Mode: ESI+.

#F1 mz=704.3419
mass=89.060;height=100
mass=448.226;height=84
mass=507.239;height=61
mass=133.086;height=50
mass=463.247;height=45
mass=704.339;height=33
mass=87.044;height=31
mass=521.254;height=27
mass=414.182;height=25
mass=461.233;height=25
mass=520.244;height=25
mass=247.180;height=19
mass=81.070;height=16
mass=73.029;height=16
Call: Low-mass fragments fit 89.060 C4H9O2+, 87.044 C4H7O2+, 81.070 C6H9+, 73.029 C3H5O2+. Often a marker: 89.060 (polyethylene glycol unit); isomers are possible. Tentative formulas, best first: C40H50NO10+ 0.42. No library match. tR 5.0 min.

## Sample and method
Species: Homo sapiens
MS platform: Q Exactive
Study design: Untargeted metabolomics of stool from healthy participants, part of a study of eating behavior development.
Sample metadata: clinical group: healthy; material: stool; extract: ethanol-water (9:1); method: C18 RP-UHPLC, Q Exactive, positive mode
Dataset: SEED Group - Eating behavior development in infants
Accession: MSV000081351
